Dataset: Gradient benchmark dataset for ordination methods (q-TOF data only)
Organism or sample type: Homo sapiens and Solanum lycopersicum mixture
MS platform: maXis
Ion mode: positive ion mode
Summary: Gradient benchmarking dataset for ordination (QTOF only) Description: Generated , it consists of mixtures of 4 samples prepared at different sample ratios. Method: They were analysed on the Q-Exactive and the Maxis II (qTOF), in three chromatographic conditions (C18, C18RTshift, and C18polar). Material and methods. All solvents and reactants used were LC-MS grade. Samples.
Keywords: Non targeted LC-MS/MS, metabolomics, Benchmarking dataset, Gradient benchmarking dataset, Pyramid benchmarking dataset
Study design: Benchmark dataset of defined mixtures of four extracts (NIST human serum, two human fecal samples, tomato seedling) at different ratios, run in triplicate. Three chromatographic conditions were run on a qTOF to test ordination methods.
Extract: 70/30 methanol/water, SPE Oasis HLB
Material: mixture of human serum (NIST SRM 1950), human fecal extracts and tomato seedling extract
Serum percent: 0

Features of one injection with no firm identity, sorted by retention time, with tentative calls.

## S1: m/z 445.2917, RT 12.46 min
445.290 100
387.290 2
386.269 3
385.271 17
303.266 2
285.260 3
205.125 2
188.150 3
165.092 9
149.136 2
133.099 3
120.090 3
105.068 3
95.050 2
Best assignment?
Ion formula probably C25H42NaO5+.

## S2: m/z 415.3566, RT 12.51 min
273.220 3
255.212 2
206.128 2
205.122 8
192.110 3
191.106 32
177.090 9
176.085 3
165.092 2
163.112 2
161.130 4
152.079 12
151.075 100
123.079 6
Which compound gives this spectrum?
Likely formula C28H46O2 ([M+H]+, ion C28H47O2+). Likely class: Prenol lipids.
Assigned peaks: 205.122: C13H17O2+; 191.106: C12H15O2+; 177.090: C11H13O2+; 151.075: C9H11O2+; 123.079: C8H11O+
Candidates for C28H46O2 [M+H]+, with the chance of each: CC(C)=CCCC(C)CCCC(C)CCCC1(C)CCc2cc(O)c(C)c(C)c2O1: 0.25; CC(C)=CCCC(C)CCCC(C)CCCC1(C)CCc2c(C)c(O)cc(C)c2O1: 0.13; other: 0.62

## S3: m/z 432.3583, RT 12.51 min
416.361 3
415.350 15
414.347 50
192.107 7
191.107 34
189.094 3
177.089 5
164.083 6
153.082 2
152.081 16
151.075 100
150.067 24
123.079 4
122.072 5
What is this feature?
Neutral losses: H2O to 414.347. Candidate ion formulas, none certain: C24H51NO3P+ 0.23; C26H46N3O2+ 0.14. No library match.

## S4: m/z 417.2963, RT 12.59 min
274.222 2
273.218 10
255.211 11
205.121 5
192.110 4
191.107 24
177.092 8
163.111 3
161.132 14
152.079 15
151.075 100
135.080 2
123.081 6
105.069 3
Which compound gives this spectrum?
Small ions: 161.132 C12H17+, 123.081 C8H11O+. No formula scored well. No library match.

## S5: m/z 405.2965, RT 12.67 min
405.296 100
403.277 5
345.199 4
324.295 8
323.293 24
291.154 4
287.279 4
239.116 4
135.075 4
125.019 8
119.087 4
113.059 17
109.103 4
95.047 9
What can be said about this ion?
The ion is C23H42NaO4+. Another ion of the same compound would help confirm this.

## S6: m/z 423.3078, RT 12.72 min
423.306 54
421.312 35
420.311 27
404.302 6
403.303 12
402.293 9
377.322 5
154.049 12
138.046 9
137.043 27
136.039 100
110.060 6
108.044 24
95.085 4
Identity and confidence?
Neutral losses: HF to 403.303. Small ions: 108.044 C6H6NO+. No formula scored well. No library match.

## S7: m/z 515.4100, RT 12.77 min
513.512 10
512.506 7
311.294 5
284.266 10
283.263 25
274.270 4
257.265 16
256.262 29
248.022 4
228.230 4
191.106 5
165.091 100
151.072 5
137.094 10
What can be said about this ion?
Ion formula probably C33H55O4+.
Assigned peaks: 311.294: C20H39O2+; 283.263: C18H35O2+; 191.106: C12H15O2+; 165.091: C10H13O2+

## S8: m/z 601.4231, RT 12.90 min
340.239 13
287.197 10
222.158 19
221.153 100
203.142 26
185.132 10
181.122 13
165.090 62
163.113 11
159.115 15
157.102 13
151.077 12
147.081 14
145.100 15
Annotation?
Ion formula probably C40H57O4+.
Assigned peaks: 340.239: C23H32O2+•; 221.153: C14H21O2+; 203.142: C14H19O+; 185.132: C14H17+; 181.122: C11H17O2+; 165.090: C10H13O2+; 147.081: C10H11O+

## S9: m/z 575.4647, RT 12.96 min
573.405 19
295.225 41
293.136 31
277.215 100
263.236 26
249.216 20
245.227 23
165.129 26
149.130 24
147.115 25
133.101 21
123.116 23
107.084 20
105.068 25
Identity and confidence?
Ion formula probably C36H63O5+. A better scan would help confirm this.

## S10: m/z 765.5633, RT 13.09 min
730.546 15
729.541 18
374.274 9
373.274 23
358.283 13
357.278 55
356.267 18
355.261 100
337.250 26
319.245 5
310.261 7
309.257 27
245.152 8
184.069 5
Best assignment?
Ion formula probably C48H77O7+.
Assigned peaks: 729.541: C48H73O5+ (2 H2O lost); 373.274: C24H37O3+; 357.278: C24H37O2+; 355.261: C24H35O2+; 309.257: C23H33+
Candidates for C48H76O7 [M+H]+, with the chance of each: CC(CCC(=O)OC1CCC2(C)C(CCC3C2CC(O)C2(C)C(C(C)CCC(=O)O)CCC32)C1)C1CCC2C3CCC4CC(O)CCC4(C)C3CC(=O)C12C: 0.16; other: 0.84

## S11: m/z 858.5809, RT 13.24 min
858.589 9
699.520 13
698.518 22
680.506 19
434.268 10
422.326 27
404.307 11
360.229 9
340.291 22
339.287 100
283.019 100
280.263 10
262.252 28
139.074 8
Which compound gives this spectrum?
Ion formula probably C46H85NO11P+. A better scan would help confirm this.
Assigned peaks: 858.589: C46H85NO11P+ precursor; 699.520: C43H71O7+ (C3H14NO4P lost); 680.506: C39H70NO8+ (C7H15O3P lost); 434.268: C28H36NO3+; 422.326: C25H44NO4+; 360.229: C18H35NO4P+; 339.287: C21H39O3+; 280.263: C18H34NO+; 262.252: C18H32N+

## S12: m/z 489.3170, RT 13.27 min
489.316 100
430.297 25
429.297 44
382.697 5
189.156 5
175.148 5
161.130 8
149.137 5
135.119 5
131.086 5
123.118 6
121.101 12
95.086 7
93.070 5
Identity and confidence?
Ion formula probably C27H46NaO6+. A better scan would help confirm this.
Assigned peaks: 489.316: C27H46NaO6+ precursor; 429.297: C25H42NaO4+ (C2H4O2 lost); 175.148: C13H19+; 131.086: C10H11+; 121.101: C9H13+; 95.086: C7H11+; 93.070: C7H9+

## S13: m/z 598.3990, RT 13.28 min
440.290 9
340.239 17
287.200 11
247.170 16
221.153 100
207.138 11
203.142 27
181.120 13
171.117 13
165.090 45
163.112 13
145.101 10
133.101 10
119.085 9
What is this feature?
Small ions: 171.117 C13H15+, 163.112 C11H15O+, 145.101 C11H13+, 133.101 C10H13+, 119.085 C9H11+. No formula scored well. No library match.

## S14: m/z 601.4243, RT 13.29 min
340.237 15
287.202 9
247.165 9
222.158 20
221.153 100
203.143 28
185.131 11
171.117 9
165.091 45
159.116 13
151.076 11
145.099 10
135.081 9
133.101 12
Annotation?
Ion formula probably C40H57O4+.
Assigned peaks: 221.153: C14H21O2+; 203.143: C14H19O+; 185.131: C14H17+; 171.117: C13H15+; 165.091: C10H13O2+; 159.116: C12H15+; 151.076: C9H11O2+; 133.101: C10H13+

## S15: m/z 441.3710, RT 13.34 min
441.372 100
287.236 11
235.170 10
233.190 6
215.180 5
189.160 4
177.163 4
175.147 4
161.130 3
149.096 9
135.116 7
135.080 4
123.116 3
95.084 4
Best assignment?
The ion is C30H49O2+. A better scan would help confirm this.

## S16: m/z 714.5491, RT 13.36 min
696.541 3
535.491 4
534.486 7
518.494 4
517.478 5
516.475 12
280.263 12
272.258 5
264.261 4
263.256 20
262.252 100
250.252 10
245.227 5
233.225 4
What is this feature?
Likely formula C40H75NO9 ([M+H]+, ion C40H76NO9+). Likely class: Sphingolipids.
Assigned peaks: 534.486: C34H64NO3+ (C6H12O6 lost); 518.494: C34H64NO2+ (C6H12O7 lost); 516.475: C34H62NO2+ (C6H14O7 lost); 280.263: C18H34NO+; 272.258: C16H34NO2+; 262.252: C18H32N+; 250.252: C17H32N+; 245.227: C18H29+

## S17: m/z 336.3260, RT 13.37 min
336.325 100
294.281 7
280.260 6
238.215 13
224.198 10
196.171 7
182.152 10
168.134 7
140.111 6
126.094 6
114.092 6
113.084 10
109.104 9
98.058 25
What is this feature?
Ion formula probably C22H42NO+. A better scan would help confirm this.

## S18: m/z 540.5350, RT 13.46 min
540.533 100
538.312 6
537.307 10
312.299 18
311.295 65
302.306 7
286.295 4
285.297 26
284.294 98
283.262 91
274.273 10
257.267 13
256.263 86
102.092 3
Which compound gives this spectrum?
The ion is C34H70NO3+. A better scan would help confirm this.
Assigned peaks: 540.533: C34H70NO3+ precursor; 284.294: C18H38NO+; 283.262: C18H35O2+; 274.273: C16H36NO2+; 256.263: C16H34NO+

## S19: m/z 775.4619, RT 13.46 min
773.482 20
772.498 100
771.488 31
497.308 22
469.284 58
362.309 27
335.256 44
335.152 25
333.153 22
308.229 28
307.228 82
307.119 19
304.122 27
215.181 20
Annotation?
No formula scored well. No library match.

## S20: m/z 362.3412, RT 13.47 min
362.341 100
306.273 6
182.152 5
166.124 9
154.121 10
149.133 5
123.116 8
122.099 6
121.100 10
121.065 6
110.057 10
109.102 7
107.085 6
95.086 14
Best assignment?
Ion formula probably C24H44NO+.

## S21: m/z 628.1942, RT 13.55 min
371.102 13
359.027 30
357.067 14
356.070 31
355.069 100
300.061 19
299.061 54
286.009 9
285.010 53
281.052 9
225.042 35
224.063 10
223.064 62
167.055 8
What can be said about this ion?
Likely siloxane background ion.

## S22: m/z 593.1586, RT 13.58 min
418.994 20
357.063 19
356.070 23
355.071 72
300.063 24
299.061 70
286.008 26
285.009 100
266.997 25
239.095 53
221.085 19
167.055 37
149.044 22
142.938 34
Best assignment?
Likely siloxane background ion.

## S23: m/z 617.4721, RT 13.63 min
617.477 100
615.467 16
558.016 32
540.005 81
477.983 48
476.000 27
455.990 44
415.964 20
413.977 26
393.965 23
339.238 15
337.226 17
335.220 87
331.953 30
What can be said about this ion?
Ion formula probably C36H66NaO6+. A better scan would help confirm this. Some main peaks are unassigned, so the spectrum may be mixed.

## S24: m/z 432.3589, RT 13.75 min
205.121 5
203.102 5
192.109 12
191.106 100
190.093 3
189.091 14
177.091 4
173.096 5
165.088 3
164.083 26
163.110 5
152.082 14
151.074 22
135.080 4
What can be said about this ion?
Candidate ion formulas, none certain: C24H51NO3P+ 0.14. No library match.

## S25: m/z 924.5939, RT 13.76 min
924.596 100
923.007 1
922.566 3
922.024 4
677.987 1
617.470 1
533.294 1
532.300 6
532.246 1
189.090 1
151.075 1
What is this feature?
Ion formula probably C50H87NO12P+. A better scan would help confirm this.

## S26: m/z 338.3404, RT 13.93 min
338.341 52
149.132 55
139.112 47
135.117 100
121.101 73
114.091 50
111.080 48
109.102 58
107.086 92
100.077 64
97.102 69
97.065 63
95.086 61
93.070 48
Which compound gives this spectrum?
Likely formula C22H43NO ([M+H]+, ion C22H44NO+). Likely class: Fatty Acyls.
Assigned peaks: 338.341: C22H44NO+ precursor; 149.132: C11H17+ (C11H27NO lost); 139.112: C9H15O+ (C13H29N lost); 135.117: C10H15+; 121.101: C9H13+; 114.091: C6H12NO+; 111.080: C7H11O+; 107.086: C8H11+; 97.102: C7H13+; 97.065: C6H9O+; 93.070: C7H9+

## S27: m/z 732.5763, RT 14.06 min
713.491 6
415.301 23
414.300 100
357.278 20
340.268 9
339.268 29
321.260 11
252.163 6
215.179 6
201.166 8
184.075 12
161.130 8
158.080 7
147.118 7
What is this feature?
Likely formula C44H77NO7 ([M+H]+, ion C44H78NO7+). A better scan would help confirm this.
Assigned peaks: 414.300: C26H40NO3+; 357.278: C24H37O2+; 339.268: C24H35O+; 215.179: C16H23+; 184.075: C12H10NO+
Candidates for C44H77NO7 [M+H]+, with the chance of each: CCCCCCC(O)CCCCCCCCCCC(=O)OC1CCC2(C)C(CCC3C2CC(O)C2(C)C(C(C)CCC(=O)NCC(=O)O)CCC32)C1 (in silico): 0.13; other: 0.87

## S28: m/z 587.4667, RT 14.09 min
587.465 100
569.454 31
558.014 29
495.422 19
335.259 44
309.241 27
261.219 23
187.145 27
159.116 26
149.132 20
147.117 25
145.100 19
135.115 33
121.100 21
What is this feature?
Ion formula probably C37H63O5+. A better scan would help confirm this.

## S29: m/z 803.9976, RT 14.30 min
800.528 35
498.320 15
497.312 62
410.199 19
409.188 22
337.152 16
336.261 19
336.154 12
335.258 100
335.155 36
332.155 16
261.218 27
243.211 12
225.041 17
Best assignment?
No formula scored well. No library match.
